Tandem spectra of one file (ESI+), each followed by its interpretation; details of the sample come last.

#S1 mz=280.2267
strong (>30%): 280.226 [C17H30NO2+ (precursor)]
medium (5-30%): 218.191 [C15H24N+ (C2H6O2 lost)]
weak (<5%): 180.138 [C11H18NO+ (C6H12O lost)] 167.094 [C9H13NO2+•] 81.070 [C6H9+ (C11H21NO2 lost)] 67.054 [C5H7+] 95.085 [C7H11+ (C10H19NO2 lost)] 178.122 [C11H16NO+ (C6H14O lost)] 236.199 93.070 [C7H9+ (C10H21NO2 lost)] 55.055 [C4H7+] 209.140 83.049 [C5H7O+ (C12H23NO lost)] 101.060 [C5H9O2+ (C12H21N lost)] 109.101 [C8H13+ (C9H17NO2 lost)] 121.101 [C9H13+ (C8H17NO2 lost)] 202.024 145.102 [C11H13+ (C6H17NO2 lost)] 105.933 69.070 [C5H9+] 57.010
Interpretation: Best ion formula, uncertain: C17H30NO2+. Confidence 0.65. RT = 4.0 min

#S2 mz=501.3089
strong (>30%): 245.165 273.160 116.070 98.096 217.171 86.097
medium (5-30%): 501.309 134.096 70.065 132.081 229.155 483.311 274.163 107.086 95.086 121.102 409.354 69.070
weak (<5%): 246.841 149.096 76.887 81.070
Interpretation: Low-mass fragments fit 134.096 C9H12N+, 132.081 C9H10N+, 121.102 C9H13+, 116.070 C5H10NO2+, 107.086 C8H11+, 98.096 C6H12N+, 95.086 C7H11+, 86.097 C5H12N+, 70.065 C4H8N+, 69.070 C5H9+. RT = 4.0 min

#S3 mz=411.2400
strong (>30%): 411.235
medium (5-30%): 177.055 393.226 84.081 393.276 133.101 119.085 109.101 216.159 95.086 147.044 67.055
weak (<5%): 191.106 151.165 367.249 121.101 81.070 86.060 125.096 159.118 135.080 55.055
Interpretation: Low-mass fragments fit 135.080 C9H11O+, 133.101 C10H13+, 121.101 C9H13+, 119.085 C9H11+, 109.101 C8H13+, 95.086 C7H11+, 86.060 C4H8NO+, 84.081 C5H10N+, 81.070 C6H9+, 67.055 C5H7+, 55.055 C4H7+. RT = 4.0 min

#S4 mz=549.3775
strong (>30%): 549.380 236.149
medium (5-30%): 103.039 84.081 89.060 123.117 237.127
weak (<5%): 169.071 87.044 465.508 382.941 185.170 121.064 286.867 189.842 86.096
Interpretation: Low-mass fragments fit 123.117 C9H15+, 103.039 C4H7O3+, 89.060 C4H9O2+, 87.044 C4H7O2+, 86.096 C5H12N+, 84.081 C5H10N+. RT = 4.0 min

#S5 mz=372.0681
strong (>30%): 135.059 [C4H11N2OS+] 76.076 [C3H10NO+] 58.066 [C3H8N+] 118.032 [C4H8NOS+] 353.246 117.048 [C4H9N2S+]
medium (5-30%): 256.026 353.175 210.021 [C9H8NO3S+ (C5H10N2O2S lost)] 81.070 [C6H9+] 212.038 [C9H10NO3S+ (C5H8N2O2S lost)] 354.253 95.086 [C7H11+] 109.101 [C8H13+] 255.043 [C10H11N2O4S+ (C4H7NOS lost)] 119.085 [C9H11+] 107.086 [C8H11+] 145.101 [C11H13+] 354.176 211.148 335.236 143.028 [C5H7N2OS+]
Interpretation: C14H18N3O5S2+; most likely C14H17N3O5S2 as [M+H]+. No structure assigned. Likely class: Benzothiazines. Confidence 0.79. RT = 4.0 min.
Structure candidates for C14H17N3O5S2 [M+H]+, most likely first: CC(O)CNC(=S)NC(=O)C1=C(O)c2ccccc2S(=O)(=O)N1C (in silico), p=0.12; none of these, p=0.88

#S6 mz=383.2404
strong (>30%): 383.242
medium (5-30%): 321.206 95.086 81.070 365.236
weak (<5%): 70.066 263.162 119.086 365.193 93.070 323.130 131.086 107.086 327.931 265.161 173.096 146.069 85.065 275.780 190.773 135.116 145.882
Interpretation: Low-mass fragments fit 135.116 C10H15+, 131.086 C10H11+, 119.086 C9H11+, 107.086 C8H11+, 95.086 C7H11+, 93.070 C7H9+, 85.065 C5H9O+, 81.070 C6H9+, 70.066 C4H8N+. RT = 4.0 min

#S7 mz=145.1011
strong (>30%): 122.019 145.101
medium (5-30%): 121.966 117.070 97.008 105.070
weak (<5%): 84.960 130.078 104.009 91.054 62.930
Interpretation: Composition C11H13+; not identified further. A better scan would help confirm this. Much of the strong signal is not assigned to this ion. RT = 4.0 min

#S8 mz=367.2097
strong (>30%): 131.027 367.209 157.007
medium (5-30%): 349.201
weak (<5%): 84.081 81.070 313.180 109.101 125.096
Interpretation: Best ion formula, uncertain: C18H32NaO6+. A better scan would help confirm this. Much of the strong signal is not assigned to this ion. RT = 4.0 min

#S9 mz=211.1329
strong (>30%): 147.117 [C11H15+ (CH2O2 + H2O lost)] 81.070 [C6H9+ (C6H10O3 lost)] 119.086 [C9H11+ (C3H8O3 lost)] 105.070 [C8H9+ (C4H10O3 lost)] 91.054 [C7H7+ (C5H12O3 lost)] 211.133 [C12H19O3+ (precursor)] 175.112 [C12H15O+ (2 H2O lost)]
medium (5-30%): 157.101 [C12H13+ (3 H2O lost)] 123.117 [C9H15+ (C3H4O3 lost)] 67.055 [C5H7+ (C7H12O3 lost)] 121.101 [C9H13+ (C3H6O3 lost)] 165.128 [C11H17O+ (CH2O2 lost)] 69.070 [C5H9+ (C7H10O3 lost)] 79.054 [C6H7+ (C6H12O3 lost)] 133.101 [C10H13+ (C2H6O3 lost)] 97.065 [C6H9O+ (C6H10O2 lost)] 81.034 [C5H5O+ (C7H14O2 lost)] 95.086 [C7H11+ (C5H8O3 lost)] 107.085 [C8H11+ (C4H8O3 lost)] 83.086 [C6H11+ (C6H8O3 lost)] 95.049 [C6H7O+ (C6H12O2 lost)] 193.122 [C12H17O2+ (H2O lost)]
Interpretation: A weak lead: FA 12:2;O2, C12H20O4, [M+H-H2O]+. Confidence 0.50. RT = 4.0 min

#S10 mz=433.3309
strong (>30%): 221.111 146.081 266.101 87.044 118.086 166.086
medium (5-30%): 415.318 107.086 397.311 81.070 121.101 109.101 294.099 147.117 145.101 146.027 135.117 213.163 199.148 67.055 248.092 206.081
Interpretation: Best ion formula, uncertain: C27H45O4+. RT = 4.1 min

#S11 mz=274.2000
strong (>30%): 119.085 [C9H11+ (C5H17NO4 lost)] 105.070 [C8H9+ (C6H19NO4 lost)] 95.085 [C7H11+ (C7H17NO4 lost)] 133.101 [C10H13+ (C4H15NO4 lost)] 131.086 [C10H11+ (C4H17NO4 lost)] 159.117 [C12H15+ (C2H13NO4 lost)] 145.101 [C11H13+ (C3H15NO4 lost)] 147.117 [C11H15+ (C3H13NO4 lost)] 81.070 [C6H9+ (C8H19NO4 lost)]
medium (5-30%): 161.133 [C12H17+ (C2H11NO4 lost)] 93.070 [C7H9+ (C7H19NO4 lost)] 257.190 91.054 [C7H7+ (C7H21NO4 lost)] 109.101 [C8H13+ (C6H15NO4 lost)] 117.069 [C9H9+ (C5H19NO4 lost)] 173.134 135.080 [C9H11O+ (C5H17NO3 lost)] 107.085 [C8H11+ (C6H17NO4 lost)] 135.117 [C10H15+ (C4H13NO4 lost)] 67.054 [C5H7+] 69.070 [C5H9+] 163.112 [C11H15O+ (C3H13NO3 lost)]
Interpretation: Best ion formula, uncertain: C14H28NO4+. Confidence 0.78. RT = 4.1 min

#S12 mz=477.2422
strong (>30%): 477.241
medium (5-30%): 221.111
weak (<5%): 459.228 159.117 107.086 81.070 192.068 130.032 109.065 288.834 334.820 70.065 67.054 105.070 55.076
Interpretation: Ranked ion formulas (unconfirmed): C25H37N2O5S+, score 0.76. Top candidate: [M+H]+ of C25H36N2O5S. Under C25H37N2O5S+: main product ions: 221.111 C12H17N2S+, 192.068 C7H14NO3S+, 159.117 C12H15+, 130.032 C5H8NOS+, 109.065 C7H9O+, 107.086 C8H11+, 105.070 C8H9+, 81.070 C6H9+, 70.065 C4H8N+, 67.054 C5H7+. RT = 4.1 min

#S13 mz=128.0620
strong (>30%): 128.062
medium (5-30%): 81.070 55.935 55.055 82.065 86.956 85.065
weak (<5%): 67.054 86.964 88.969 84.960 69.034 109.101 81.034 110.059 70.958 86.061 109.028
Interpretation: Reads as inorganic or metal-containing ion. A better scan would help confirm this. Confidence 0.78. RT = 4.1 min

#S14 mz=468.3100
strong (>30%): 158.118 [C8H16NO2+] 468.309 [C29H42NO4+ (precursor)] 110.071
medium (5-30%): 422.302 156.077 133.101 [C10H13+] 95.060 119.086 [C9H11+] 109.101 [C8H13+] 303.049 95.086 [C7H11+] 93.070 [C7H9+] 112.087 159.118 107.086 [C8H11+] 81.070 [C6H9+]
weak (<5%): 84.081 [C5H10N+] 135.117 [C10H15+] 121.101 326.105 145.101 85.101
Interpretation: Best ion formula, uncertain: C29H42NO4+. A better scan would help confirm this. Confidence 0.75. RT = 4.1 min

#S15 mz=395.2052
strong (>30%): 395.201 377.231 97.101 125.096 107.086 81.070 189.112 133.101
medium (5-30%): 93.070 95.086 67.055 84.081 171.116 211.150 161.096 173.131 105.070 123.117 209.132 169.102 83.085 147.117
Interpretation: Low-mass fragments fit 171.116 C13H15+, 169.102 C13H13+, 147.117 C11H15+, 133.101 C10H13+, 125.096 C8H13O+, 123.117 C9H15+, 107.086 C8H11+, 105.070 C8H9+, 97.101 C7H13+, 95.086 C7H11+, 93.070 C7H9+, 84.081 C5H10N+, 83.085 C6H11+, 81.070 C6H9+, 67.055 C5H7+. RT = 4.1 min

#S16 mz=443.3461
strong (>30%): 257.222 [C14H29N2O2+ (C10H18O3 lost)] 84.081 [C5H10N+] 130.086 [C6H12NO2+] 315.227 [C16H31N2O4+ (C8H16O lost)]
medium (5-30%): 251.180 81.070 [C6H9+] 107.085 [C8H11+] 269.190 95.085 [C7H11+] 99.044 [C5H7O2+] 159.117 [C12H15+] 128.144 [C8H18N+] 70.065 [C4H8N+]
weak (<5%): 119.086 [C9H11+] 111.080 [C7H11O+] 425.307 109.101 [C8H13+] 137.096 [C9H13O+] 326.103 177.054 [C10H9O3+] 55.055 [C4H7+] 259.085
Interpretation: Best ion formula, uncertain: C24H47N2O5+. A better scan would help confirm this. Confidence 0.73. RT = 4.1 min

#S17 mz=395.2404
strong (>30%): 395.241 [C20H36NaO6+ (precursor)]
medium (5-30%): 377.230 [C20H34NaO5+ (H2O lost)] 211.148 [C16H19+ (C4H17NaO6 lost)] 159.117 [C12H15+] 81.070 [C6H9+] 109.101 [C8H13+] 377.280 107.085 [C8H11+] 69.070 [C5H9+]
weak (<5%): 378.208 161.132 [C12H17+] 105.070 [C8H9+] 121.101 [C9H13+] 95.086 [C7H11+] 209.132 [C16H17+ (C4H19NaO6 lost)] 157.101 [C12H13+] 83.086 [C6H11+] 93.070 [C7H9+] 135.117 [C10H15+] 133.101 [C10H13+] 381.441 253.196 [C19H25+ (CH11NaO6 lost)]
Interpretation: Best ion formula, uncertain: C20H36NaO6+. Confidence 0.55. RT = 4.1 min

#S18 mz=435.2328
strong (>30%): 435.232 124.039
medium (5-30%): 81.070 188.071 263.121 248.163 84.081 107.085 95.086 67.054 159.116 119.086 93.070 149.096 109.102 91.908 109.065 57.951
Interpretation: Low-mass fragments fit 159.116 C12H15+, 149.096 C10H13O+, 124.039 C6H6NO2+, 119.086 C9H11+, 109.102 C8H13+, 109.065 C7H9O+, 107.085 C8H11+, 95.086 C7H11+, 93.070 C7H9+, 84.081 C5H10N+, 81.070 C6H9+, 67.054 C5H7+. RT = 4.1 min

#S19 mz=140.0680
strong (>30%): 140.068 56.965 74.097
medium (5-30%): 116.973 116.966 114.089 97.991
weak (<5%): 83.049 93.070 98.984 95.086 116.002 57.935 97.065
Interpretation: Best ion formula, uncertain: C5H11NNaO2+. This spectrum alone may not be enough to confirm it. Much of the strong signal is not assigned to this ion. RT = 4.1 min

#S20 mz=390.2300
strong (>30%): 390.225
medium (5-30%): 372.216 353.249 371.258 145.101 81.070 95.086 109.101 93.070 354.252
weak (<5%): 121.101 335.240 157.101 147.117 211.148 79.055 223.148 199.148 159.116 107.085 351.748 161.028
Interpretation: Low-mass fragments fit 159.116 C12H15+, 157.101 C12H13+, 147.117 C11H15+, 145.101 C11H13+, 121.101 C9H13+, 109.101 C8H13+, 107.085 C8H11+, 95.086 C7H11+, 93.070 C7H9+, 81.070 C6H9+, 79.055 C6H7+. RT = 4.2 min

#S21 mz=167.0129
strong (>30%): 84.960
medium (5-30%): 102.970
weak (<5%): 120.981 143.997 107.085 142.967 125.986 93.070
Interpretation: Reads as inorganic or metal-containing ion. Confidence 0.80. RT = 4.2 min

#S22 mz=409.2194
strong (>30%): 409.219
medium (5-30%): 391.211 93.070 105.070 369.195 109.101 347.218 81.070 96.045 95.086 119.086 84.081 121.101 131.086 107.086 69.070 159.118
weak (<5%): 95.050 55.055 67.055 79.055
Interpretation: Low-mass fragments fit 121.101 C9H13+, 119.086 C9H11+, 109.101 C8H13+, 107.086 C8H11+, 105.070 C8H9+, 96.045 C5H6NO+, 95.086 C7H11+, 93.070 C7H9+, 84.081 C5H10N+, 81.070 C6H9+, 79.055 C6H7+, 69.070 C5H9+, 67.055 C5H7+. Ranked ion formulas (unconfirmed): C21H28F3N4O+, score 0.19. RT = 4.2 min

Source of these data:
Sample origin: Mus musculus
MS platform: Q Exactive
Run details: sleep: sleep deprivation; strain: C57BL/6N; material: stool; latitude and longitude as deposited: 42.06 N, 87.67 W; extract: methanol-water (1:1); time: surgery; treatment: MV; method: C18 reverse phase, positive mode, Q Exactive
Project: ONR Primary - Stool
Keywords: sleep, GNPS, ONR, Stool, Metabolomics
